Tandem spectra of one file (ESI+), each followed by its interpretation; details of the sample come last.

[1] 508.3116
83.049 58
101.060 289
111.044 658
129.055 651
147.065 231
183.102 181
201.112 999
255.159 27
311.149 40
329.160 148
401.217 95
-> [M+NH4]+ of C24H42O10, probably O=C(CCCCC(=O)OCCCCOC(=O)CCCCC(=O)OCCCCO)OCCCCO. Class: Carboxylic acids and derivatives. It comes off at 8.2 min.
Peak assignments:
201.112 = C10H17O4+
183.102 = C10H15O3+
147.065 = C6H11O4+
111.044 = C6H7O2+
101.060 = C5H9O2+
83.049 = C5H7O+
Ranked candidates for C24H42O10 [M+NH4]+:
O=C(CCCCC(=O)OCCCCOC(=O)CCCCC(=O)OCCCCO)OCCCCO 0.78
not listed 0.22

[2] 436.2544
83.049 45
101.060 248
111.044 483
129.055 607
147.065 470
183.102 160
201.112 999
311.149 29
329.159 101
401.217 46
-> Tentatively (AA-BD)2 linear, O=C(O)CCCCC(=O)OCCCCOC(=O)CCCCC(=O)OCCCCO (C20H34O9, [M+NH4]+). Class: Hydroxy acids and derivatives. It comes off at 7.9 min.
Peak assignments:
401.217 = C20H33O8+ (loss of H2O + NH3)
201.112 = C10H17O4+
183.102 = C10H15O3+
147.065 = C6H11O4+
111.044 = C6H7O2+
101.060 = C5H9O2+
83.049 = C5H7O+
Ranked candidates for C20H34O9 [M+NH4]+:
(AA-BD)2 linear, O=C(O)CCCCC(=O)OCCCCOC(=O)CCCCC(=O)OCCCCO 0.63
not listed 0.37

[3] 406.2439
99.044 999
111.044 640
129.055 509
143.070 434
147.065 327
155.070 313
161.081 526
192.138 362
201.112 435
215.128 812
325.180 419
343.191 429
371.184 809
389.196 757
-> Tentative composition C19H36NO8+. It comes off at 8.3 min.
Peak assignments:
215.128 = C11H19O4+
201.112 = C10H17O4+
192.138 = C12H18NO+
161.081 = C7H13O4+
155.070 = C8H11O3+
147.065 = C6H11O4+
143.070 = C7H11O3+
111.044 = C6H7O2+
99.044 = C5H7O2+

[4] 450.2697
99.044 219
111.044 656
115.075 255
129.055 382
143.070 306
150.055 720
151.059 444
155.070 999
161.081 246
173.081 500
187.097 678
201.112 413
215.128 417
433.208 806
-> The ion is C21H40NO9+. This scan alone may not settle the call. It comes off at 7.9 min.
Peak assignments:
215.128 = C11H19O4+
201.112 = C10H17O4+
187.097 = C9H15O4+
173.081 = C8H13O4+
161.081 = C7H13O4+
155.070 = C8H11O3+
150.055 = C8H8NO2+
143.070 = C7H11O3+
115.075 = C6H11O2+
111.044 = C6H7O2+
99.044 = C5H7O2+

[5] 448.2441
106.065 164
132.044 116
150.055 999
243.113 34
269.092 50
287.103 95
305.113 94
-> Tentative composition C23H34N3O6+. It comes off at 7.8 min.
Peak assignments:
305.113 = C15H17N2O5+
287.103 = C15H15N2O4+
150.055 = C8H8NO2+
132.044 = C8H6NO+
106.065 = C7H8N+
Ranked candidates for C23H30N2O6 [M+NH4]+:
O=C(Nc1ccc(Cc2ccc(NC(=O)OCCCCO)cc2)cc1)OCCCCO 0.14
not listed 0.86

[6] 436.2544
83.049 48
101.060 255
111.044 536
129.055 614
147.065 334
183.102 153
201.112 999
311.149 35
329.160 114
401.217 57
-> Tentatively (AA-BD)2 linear, O=C(O)CCCCC(=O)OCCCCOC(=O)CCCCC(=O)OCCCCO (C20H34O9, [M+NH4]+). Class: Hydroxy acids and derivatives. It comes off at 7.9 min.
Peak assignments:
401.217 = C20H33O8+ (loss of H2O + NH3)
201.112 = C10H17O4+
183.102 = C10H15O3+
147.065 = C6H11O4+
111.044 = C6H7O2+
101.060 = C5H9O2+
83.049 = C5H7O+
Ranked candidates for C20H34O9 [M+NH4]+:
(AA-BD)2 linear, O=C(O)CCCCC(=O)OCCCCOC(=O)CCCCC(=O)OCCCCO 0.63
not listed 0.37

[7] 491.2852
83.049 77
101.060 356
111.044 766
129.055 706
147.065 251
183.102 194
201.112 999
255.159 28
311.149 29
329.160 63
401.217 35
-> [M+H]+ of C24H42O10, probably O=C(CCCCC(=O)OCCCCOC(=O)CCCCC(=O)OCCCCO)OCCCCO. Class: Carboxylic acids and derivatives. It comes off at 8.2 min.
Peak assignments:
329.160 = C16H25O7+
201.112 = C10H17O4+
183.102 = C10H15O3+
147.065 = C6H11O4+
111.044 = C6H7O2+
101.060 = C5H9O2+
83.049 = C5H7O+
Ranked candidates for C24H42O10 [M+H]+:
O=C(CCCCC(=O)OCCCCOC(=O)CCCCC(=O)OCCCCO)OCCCCO 0.72
not listed 0.28

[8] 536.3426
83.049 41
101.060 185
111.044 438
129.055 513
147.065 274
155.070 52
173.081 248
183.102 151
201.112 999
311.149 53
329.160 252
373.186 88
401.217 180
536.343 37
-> C26H50NO10+; most likely C26H46O10 as [M+NH4]+. No structure assigned. It comes off at 8.2 min.
Peak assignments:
536.343 = precursor
201.112 = C10H17O4+
183.102 = C10H15O3+
173.081 = C8H13O4+
155.070 = C8H11O3+
147.065 = C6H11O4+
111.044 = C6H7O2+
101.060 = C5H9O2+
83.049 = C5H7O+

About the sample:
Source given for the study: environmental samples
Instrument: Q Exactive
Study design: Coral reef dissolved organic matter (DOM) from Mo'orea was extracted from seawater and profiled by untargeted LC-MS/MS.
Method: Q Exactive LC-MS/MS, PPL extract
Setting: coral reef, Mo'orea
Material: seawater DOM (PPL extract)
Data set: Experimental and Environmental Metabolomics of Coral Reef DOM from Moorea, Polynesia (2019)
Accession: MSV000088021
